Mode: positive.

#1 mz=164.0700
55.934:41 81.070:24 90.947:20 91.054:115[C7H7+] 93.057:38 93.070:293[C7H9+] 95.049:41[C6H7O+] 105.045:26 108.080:506[C7H10N+] 118.065:23 119.049:38[C8H7O+] 120.080:23 121.065:36[C8H9O+] 121.088:23 122.060:48[C7H8NO+] 123.945:20 136.075:611[C8H10NO+] 146.059:21 149.046:27 164.070:999[C9H10NO2+ (precursor)]
Assignment: Composition C9H10NO2+; not identified further. This scan alone may not settle the call. tR 325 s.

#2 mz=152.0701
56.965:42 66.948:23 67.054:20 79.054:48[C6H7+] 81.069:31[C6H9+] 82.065:21 84.937:21 96.044:21 96.080:21 96.088:30 102.948:109 106.064:52[C7H8N+] 106.072:29 107.049:100[C7H7O+] 107.959:395 110.060:559[C6H8NO+] 120.958:49 124.075:109[C7H10NO+] 124.083:55 124.111:18 125.963:28 129.020:31 132.958:21 134.059:324[C8H8NO+] 135.043:30[C8H7O2+] 138.054:125[C7H8NO2+] 143.974:27 147.030:19 152.070:999[C8H10NO2+ (precursor)]
Assignment: Likely formula C8H9NO2 ([M+H]+, ion C8H10NO2+). tR 314 s.
Possible structures for C8H9NO2 [M+H]+ (probability): Acetaminophen, CC(=O)Nc1ccc(O)cc1 0.07 | 7-oxa-8-azatricyclo[4.3.1.01,6]dec-8-en-5-one, O=C1CCCC23C=NOC12C3 0.04 | other 0.89

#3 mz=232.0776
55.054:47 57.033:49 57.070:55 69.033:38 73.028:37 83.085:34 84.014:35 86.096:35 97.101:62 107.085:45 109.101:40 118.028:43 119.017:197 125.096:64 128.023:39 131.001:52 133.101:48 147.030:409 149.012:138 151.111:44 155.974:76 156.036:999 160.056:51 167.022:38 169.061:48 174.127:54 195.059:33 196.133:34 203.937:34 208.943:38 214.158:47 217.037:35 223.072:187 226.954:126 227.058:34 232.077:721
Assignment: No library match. Formula: undetermined. tR 302 s.

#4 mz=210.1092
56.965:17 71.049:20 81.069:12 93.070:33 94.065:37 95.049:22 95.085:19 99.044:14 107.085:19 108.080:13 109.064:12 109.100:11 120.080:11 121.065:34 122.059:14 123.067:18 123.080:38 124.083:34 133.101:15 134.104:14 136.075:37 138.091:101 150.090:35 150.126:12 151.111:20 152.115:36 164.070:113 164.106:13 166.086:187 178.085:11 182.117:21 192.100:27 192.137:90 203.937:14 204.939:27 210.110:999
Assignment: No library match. Formula: undetermined. By mass alone: 138.091 C8H12NO+, 109.100 C8H13+, 99.044 C5H7O2+, 95.085 C7H11+, 81.069 C6H9+, 71.049 C4H7O+. tR 323 s.

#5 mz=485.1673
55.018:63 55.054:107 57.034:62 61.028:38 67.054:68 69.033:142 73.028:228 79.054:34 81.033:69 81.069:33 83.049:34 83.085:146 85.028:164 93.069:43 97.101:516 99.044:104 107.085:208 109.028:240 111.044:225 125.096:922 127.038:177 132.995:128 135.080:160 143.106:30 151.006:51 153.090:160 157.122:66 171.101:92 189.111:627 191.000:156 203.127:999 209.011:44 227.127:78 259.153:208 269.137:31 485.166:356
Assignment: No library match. Tentative formulas, best first: C19H33O12S+ 0.13. By mass alone: 157.122 C9H17O2+, 135.080 C9H11O+, 127.038 C6H7O3+, 125.096 C8H13O+, 111.044 C6H7O2+, 109.028 C6H5O2+, 107.085 C8H11+, 99.044 C5H7O2+, 97.101 C7H13+, 85.028 C4H5O2+, 83.085 C6H11+, 81.033 C5H5O+, 73.028 C3H5O2+, 69.033 C4H5O+, 67.054 C5H7+, 57.034 C3H5O+, 55.054 C4H7+, 55.018 C3H3O+. tR 325 s.

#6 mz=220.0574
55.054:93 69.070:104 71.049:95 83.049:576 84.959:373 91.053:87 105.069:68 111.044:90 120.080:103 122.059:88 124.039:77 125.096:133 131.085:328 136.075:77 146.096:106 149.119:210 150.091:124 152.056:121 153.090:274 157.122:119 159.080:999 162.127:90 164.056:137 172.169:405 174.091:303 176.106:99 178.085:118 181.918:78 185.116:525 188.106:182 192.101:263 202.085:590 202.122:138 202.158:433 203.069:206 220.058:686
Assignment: Composition C9H11NNaO4+; not identified further. Another ion of the same compound would help confirm this. tR 329 s.

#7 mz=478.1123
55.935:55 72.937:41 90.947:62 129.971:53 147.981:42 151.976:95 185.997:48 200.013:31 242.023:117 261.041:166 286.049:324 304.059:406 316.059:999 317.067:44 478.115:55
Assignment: Reads as iron adduct ion (FeC18H30O11+). tR 301 s.

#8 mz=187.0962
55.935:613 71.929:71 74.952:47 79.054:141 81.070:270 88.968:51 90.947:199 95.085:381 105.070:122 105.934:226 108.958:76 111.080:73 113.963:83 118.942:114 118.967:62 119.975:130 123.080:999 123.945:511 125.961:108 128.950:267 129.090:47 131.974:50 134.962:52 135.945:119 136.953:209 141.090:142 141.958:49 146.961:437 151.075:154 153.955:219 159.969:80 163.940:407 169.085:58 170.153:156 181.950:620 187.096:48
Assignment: Likely formula C9H14O4 ([M+H]+, ion C9H15O4+). Some main peaks are unassigned, so the spectrum may be mixed. tR 295 s.

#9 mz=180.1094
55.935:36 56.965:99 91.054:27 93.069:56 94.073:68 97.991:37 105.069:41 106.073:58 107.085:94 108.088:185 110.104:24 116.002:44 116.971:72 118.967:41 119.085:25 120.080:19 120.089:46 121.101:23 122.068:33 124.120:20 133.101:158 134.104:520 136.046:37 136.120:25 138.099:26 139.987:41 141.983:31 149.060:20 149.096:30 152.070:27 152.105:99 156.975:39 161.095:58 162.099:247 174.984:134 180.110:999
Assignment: Composition C11H15O2+; not identified further. The selected precursor is its M+1 isotope peak. tR 324 s.

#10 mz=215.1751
73.065:57[C4H9O+] 86.060:365[C4H8NO+] 95.085:45[C7H11+] 100.075:75[C5H10NO+] 101.059:188[C5H9O2+] 101.107:151[C5H13N2+] 115.075:51[C6H11O2+] 115.123:999[C6H15N2+] 166.122:32 183.149:84[C10H19N2O+] 215.175:674[C11H23N2O2+ (precursor)]
Assignment: Likely formula C11H22N2O2 ([M+H]+, ion C11H23N2O2+). tR 283 s.

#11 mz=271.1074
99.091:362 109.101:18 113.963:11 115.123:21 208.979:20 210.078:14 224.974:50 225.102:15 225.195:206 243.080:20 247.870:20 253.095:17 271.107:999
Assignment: Ion formula probably C15H15N2O3+. tR 313 s.

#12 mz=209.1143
67.054:34[C5H7+] 69.033:54[C4H5O+] 71.049:102[C4H7O+] 81.070:60[C6H9+] 83.049:28[C5H7O+] 93.070:64[C7H9+] 95.049:26[C6H7O+] 95.085:46[C7H11+] 99.044:72[C5H7O2+] 99.080:51[C6H11O+] 105.069:34[C8H9+] 107.085:88[C8H11+] 109.064:58[C7H9O+] 109.101:48[C8H13+] 119.085:29[C9H11+] 121.065:26[C8H9O+] 121.084:37 121.101:70[C9H13+] 123.080:155[C8H11O+] 131.085:28[C10H11+] 133.101:82[C10H13+] 135.080:44[C9H11O+] 135.116:36[C10H15+] 145.100:29 149.096:47[C10H13O+] 149.132:49 151.073:117[C7H12NaO2+] 151.111:244[C10H15O+] 163.111:39 167.143:27 173.132:47 185.927:116 191.104:115[C10H16NaO2+] 191.142:67 203.938:565 209.114:999[C10H18NaO3+ (precursor)]
Assignment: Ion formula probably C10H18NaO3+. This spectrum alone may not be enough to confirm it. tR 317 s.

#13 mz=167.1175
67.054:18[C5H7+] 70.029:185[C3H4NO+] 70.065:18[C4H8N+] 79.054:36[C6H7+] 81.069:43[C6H9+] 83.049:24[C5H7O+] 84.959:60 93.069:70[C7H9+] 95.049:18[C6H7O+] 95.085:32[C7H11+] 97.064:34[C6H9O+] 97.075:15[C5H9N2+] 98.096:51[C6H12N+] 107.085:90[C8H11+] 109.064:45[C7H9O+] 110.083:44 111.044:17 111.080:16[C7H11O+] 121.064:27[C8H9O+] 121.101:316 123.080:20[C8H11O+] 123.116:28 125.059:31 125.095:18[C8H13O+] 131.085:17 139.074:24 139.111:68 149.059:26 149.096:68 167.117:999[C9H15N2O+ (precursor)]
Assignment: Likely formula C9H14N2O ([M+H]+, ion C9H15N2O+). tR 307 s.
Possible structures for C9H14N2O [M+H]+ (probability): 2-pentyl-1H-pyrimidin-6-one, CCCCCc1nccc(=O)[nH]1 0.15 | 2-(3-methylbutyl)-1H-pyrimidin-6-one, CC(C)CCc1nccc(=O)[nH]1 0.05 | other 0.80

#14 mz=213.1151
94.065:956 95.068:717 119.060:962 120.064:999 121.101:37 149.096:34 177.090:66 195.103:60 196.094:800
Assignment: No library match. Formula: undetermined. By mass alone: 119.060 C7H7N2+, 94.065 C6H8N+. tR 294 s.

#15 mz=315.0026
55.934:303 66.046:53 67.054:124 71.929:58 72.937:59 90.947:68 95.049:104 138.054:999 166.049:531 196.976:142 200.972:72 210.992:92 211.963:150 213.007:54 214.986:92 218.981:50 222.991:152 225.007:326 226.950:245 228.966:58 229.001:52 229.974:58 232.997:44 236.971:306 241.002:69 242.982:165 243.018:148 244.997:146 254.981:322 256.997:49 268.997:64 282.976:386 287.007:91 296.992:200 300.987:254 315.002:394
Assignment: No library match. Formula: undetermined. Precursor loses H2O to 296.992, CH4O to 282.976, C2H4O2 to 254.981. By mass alone: 67.054 C5H7+. tR 329 s.

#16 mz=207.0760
73.065:33 93.070:46[C7H9+] 107.085:40 108.080:37 119.085:52[C9H11+] 121.101:62 123.080:55[C8H11O+] 135.080:56[C9H11O+] 136.075:60[C8H10NO+] 138.043:66 147.080:32 147.116:40 149.096:65 151.075:46[C9H11O2+] 161.132:33 163.111:85 164.070:999[C9H10NO2+] 165.127:48 189.127:58 207.076:599[C10H11N2O3+ (precursor)]
Assignment: Ion formula probably C10H11N2O3+. May be an in-source fragment. tR 312 s.

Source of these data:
Source given for the study: environmental samples
Method: laboratory 16
Extract: PPL solid-phase extraction
Material: algae extract
Project: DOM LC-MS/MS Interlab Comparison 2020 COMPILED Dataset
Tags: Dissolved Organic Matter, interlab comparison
